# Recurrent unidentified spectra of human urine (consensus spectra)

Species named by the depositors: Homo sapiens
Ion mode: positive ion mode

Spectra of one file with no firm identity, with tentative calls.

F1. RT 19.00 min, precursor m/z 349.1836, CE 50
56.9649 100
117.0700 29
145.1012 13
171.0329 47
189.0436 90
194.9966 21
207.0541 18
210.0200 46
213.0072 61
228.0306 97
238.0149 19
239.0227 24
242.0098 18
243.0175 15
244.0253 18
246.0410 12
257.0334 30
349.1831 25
Ion formula probably C20H29O3S+. This scan alone may not settle the call. Some main peaks are unassigned, so the spectrum may be mixed.

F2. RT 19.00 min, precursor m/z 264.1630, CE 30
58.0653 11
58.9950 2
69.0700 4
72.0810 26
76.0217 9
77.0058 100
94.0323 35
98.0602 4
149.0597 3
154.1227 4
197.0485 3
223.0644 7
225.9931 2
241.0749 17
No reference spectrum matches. Candidate ion formulas, none certain: C12H26NO3S+ (67% of fragment height). The first would be C12H25NO3S as [M+H]+. Assuming C12H26NO3S+: fragment formulas: 154.1227 C9H16NO+, 98.0602 C5H8NO+, 94.0323 C2H8NOS+, 77.0058 C2H5OS+, 76.0217 C2H6NS+, 72.0810 C4H10N+, 69.0700 C5H9+, 58.0653 C3H8N+.

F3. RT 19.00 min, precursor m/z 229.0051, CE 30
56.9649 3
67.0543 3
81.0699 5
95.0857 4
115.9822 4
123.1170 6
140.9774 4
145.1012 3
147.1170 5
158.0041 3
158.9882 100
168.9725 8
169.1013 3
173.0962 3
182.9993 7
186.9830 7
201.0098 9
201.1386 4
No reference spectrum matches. Formula: undetermined.

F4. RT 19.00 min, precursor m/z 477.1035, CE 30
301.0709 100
Ion formula probably C22H21O12+.
Fragment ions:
  301.0709 C16H13O6+
Ranked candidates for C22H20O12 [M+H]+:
  6-O-Methylscutellarin, COc1c(OC2OC(C(=O)O)C(O)C(O)C2O)cc2oc(-c3ccc(O)cc3)cc(=O)c2c1O, p=0.07
  Diosmetin 7-glucuronide, COc1ccc(-c2cc(=O)c3c(O)cc(OC4OC(C(=O)O)C(O)C(O)C4O)cc3o2)cc1O, p=0.05
  Cc1c(OC2OC(C(=O)O)C(O)C(O)C2O)c(O)c(O)c2c(=O)cc(-c3ccc(O)cc3)oc12, p=0.04
  Chrysoeriol glucuronide, COc1cc(-c2cc(=O)c3c(O)cc(OC4OC(C(=O)O)C(O)C(O)C4O)cc3o2)ccc1O, p=0.04
  Cc1cc(O)ccc1-c1cc(=O)c2c(O)c(O)c(OC3OC(C(=O)O)C(O)C(O)C3O)cc2o1, p=0.03
  none of these, p=0.77

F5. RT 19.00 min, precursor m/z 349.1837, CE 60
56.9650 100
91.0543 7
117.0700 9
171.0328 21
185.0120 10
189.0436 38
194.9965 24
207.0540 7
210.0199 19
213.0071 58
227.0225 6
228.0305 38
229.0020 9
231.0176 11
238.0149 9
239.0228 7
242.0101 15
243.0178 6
The ion is C14H30NaO8+. Another ion of the same compound would help confirm this. Some main peaks are unassigned, so the spectrum may be mixed.

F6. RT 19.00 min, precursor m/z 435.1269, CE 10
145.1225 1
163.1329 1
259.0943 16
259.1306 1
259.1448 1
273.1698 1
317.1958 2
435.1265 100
Ion formula probably C19H24NaO10+.
Fragment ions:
  435.1265 precursor
  259.0943 C13H16NaO4+
  145.1225 C8H17O2+

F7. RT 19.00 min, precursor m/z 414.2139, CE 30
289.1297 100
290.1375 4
C21H28N5O4+; most likely C21H27N5O4 as [M+H]+. No structure assigned.
Fragment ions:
  289.1297 C14H17N4O3+

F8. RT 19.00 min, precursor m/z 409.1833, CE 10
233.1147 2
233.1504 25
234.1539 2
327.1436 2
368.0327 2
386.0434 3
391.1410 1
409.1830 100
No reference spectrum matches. Formula: undetermined. Losses from the precursor: C6H8O6 to 233.1504.

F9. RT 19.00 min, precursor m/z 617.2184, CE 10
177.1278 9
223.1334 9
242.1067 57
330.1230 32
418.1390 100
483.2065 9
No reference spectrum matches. Candidate ion formulas, none certain: C33H38NaO8S+ (97% of fragment height).

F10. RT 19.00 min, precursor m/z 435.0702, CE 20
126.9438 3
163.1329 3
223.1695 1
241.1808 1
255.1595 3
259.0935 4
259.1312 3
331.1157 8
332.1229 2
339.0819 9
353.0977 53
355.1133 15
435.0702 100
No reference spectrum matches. Candidate ion formulas, none certain: C11H25NaO12PS+ (69% of fragment height). Losses from the precursor: SO3 to 355.1133. Low-mass fragments fit 163.1329 C8H19O3+.

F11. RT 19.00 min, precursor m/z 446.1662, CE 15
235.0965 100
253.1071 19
Ion formula probably C19H28NO11+.
Fragment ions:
  253.1071 C13H17O5+
  235.0965 C13H15O4+

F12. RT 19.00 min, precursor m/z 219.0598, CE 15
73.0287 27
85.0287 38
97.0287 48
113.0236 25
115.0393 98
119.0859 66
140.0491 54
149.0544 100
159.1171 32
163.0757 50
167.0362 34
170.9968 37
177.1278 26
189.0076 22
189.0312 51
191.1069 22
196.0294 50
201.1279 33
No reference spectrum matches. Formula: undetermined. Low-mass fragments fit 119.0859 C9H11+, 115.0393 C5H7O3+, 113.0236 C5H5O3+, 85.0287 C4H5O2+, 73.0287 C3H5O2+.

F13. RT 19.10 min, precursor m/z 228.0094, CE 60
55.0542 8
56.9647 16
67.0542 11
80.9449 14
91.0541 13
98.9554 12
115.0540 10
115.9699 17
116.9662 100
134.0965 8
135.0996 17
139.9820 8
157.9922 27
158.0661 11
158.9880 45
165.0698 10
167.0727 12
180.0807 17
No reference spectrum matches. Formula: undetermined.

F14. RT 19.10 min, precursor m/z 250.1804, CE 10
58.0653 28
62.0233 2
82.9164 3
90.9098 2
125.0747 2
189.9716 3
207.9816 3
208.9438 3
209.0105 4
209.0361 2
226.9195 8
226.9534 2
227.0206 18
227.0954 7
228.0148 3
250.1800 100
The ion is C15H24NO2+. This scan alone may not settle the call.

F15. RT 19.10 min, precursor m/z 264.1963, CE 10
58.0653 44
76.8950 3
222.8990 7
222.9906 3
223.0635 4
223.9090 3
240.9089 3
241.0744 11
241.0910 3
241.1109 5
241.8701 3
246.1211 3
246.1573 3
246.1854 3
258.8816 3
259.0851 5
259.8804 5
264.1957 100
Tentatively Tramadol, COc1cccc(C2(O)CCCCC2CN(C)C)c1 or a related isomer (C16H25NO2, [M+H]+).
Fragment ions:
  264.1957 precursor
  246.1854 C16H24NO+
  58.0653 C3H8N+
Ranked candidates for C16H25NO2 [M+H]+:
  Tramadol, COc1cccc(C2(O)CCCCC2CN(C)C)c1, p=0.43
  Desvenlafaxine, CN(C)CC(c1ccc(O)cc1)C1(O)CCCCC1, p=0.15
  CC1CCCC(CN(C)C)C1(O)c1cccc(O)c1, p=0.05
  CC1CCC(CN(C)C)C(O)(c2cccc(O)c2)C1, p=0.03
  none of these, p=0.34

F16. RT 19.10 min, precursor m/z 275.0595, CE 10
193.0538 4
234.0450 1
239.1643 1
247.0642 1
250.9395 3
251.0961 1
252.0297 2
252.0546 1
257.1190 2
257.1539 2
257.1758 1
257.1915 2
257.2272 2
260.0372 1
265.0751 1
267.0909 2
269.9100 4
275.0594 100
Likely calcium adduct ion: CaC13H15O4+. This scan alone may not settle the call.

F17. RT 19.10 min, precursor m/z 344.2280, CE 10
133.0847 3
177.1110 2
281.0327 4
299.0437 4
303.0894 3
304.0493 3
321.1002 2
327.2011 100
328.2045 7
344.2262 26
Likely heptaethylene glycol, OCCOCCOCCOCCOCCOCCOCCO (C14H30O8, [M+NH4]+). This scan alone may not settle the call.
Fragment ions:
  344.2262 precursor
  327.2011 C14H31O8+
Ranked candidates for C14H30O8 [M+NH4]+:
  heptaethylene glycol, OCCOCCOCCOCCOCCOCCOCCO, p=0.81
  none of these, p=0.19

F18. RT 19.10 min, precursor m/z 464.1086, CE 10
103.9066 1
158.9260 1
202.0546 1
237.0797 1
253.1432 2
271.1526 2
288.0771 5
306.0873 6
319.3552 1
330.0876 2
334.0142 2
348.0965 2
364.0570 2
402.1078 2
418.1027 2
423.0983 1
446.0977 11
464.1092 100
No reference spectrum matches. Formula: undetermined. Losses from the precursor: H2O to 446.0977, CH2O2 to 418.1027, C6H8O6 to 288.0771.

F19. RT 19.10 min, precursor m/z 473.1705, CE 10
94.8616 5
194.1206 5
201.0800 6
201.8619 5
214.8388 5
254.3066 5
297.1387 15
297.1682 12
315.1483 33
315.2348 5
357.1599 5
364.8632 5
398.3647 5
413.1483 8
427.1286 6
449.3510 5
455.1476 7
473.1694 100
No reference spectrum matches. Formula: undetermined. Losses from the precursor: C2H6O to 427.1286, C6H8O6 to 297.1387.

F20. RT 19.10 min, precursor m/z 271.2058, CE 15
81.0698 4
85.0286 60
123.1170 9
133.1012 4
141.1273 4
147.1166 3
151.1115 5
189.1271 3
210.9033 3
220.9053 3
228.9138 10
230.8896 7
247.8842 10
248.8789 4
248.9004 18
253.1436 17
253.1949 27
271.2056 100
Ion formula probably C19H27O+. This spectrum alone may not be enough to confirm it.

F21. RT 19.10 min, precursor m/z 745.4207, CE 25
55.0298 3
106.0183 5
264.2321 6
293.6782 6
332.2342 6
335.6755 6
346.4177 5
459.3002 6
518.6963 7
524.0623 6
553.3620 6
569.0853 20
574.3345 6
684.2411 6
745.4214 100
Ion formula probably C32H66NaO17+. Another ion of the same compound would help confirm this.

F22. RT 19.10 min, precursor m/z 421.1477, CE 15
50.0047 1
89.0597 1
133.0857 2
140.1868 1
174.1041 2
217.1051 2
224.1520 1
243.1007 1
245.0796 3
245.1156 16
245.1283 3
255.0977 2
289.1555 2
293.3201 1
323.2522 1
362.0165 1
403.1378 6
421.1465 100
Ion formula probably C19H26NaO9+.
Fragment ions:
  421.1465 precursor
  403.1378 C19H24NaO8+
  245.1156 C13H18NaO3+
  245.0796 C12H14NaO4+
  217.1051 C8H18NaO5+
  133.0857 C6H13O3+
  89.0597 C4H9O2+

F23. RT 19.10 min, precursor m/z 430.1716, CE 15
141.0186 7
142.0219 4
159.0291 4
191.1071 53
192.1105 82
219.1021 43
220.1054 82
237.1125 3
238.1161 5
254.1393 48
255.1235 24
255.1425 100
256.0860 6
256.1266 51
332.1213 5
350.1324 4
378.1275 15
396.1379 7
The ion is C19H28NO10+. This scan alone may not settle the call.

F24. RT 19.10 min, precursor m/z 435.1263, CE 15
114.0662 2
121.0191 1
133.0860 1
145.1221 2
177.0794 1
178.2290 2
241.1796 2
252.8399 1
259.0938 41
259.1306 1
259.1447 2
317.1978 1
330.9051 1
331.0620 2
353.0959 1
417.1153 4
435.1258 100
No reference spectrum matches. Formula: undetermined. Losses from the precursor: C6H8O6 to 259.0938. Low-mass fragments fit 145.1221 C8H17O2+.

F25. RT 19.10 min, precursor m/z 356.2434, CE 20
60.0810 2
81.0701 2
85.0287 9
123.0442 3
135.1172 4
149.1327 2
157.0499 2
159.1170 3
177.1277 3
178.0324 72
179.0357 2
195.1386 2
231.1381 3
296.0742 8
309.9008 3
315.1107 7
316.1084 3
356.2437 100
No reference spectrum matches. Formula: undetermined. Low-mass fragments fit 135.1172 C10H15+, 85.0287 C4H5O2+.
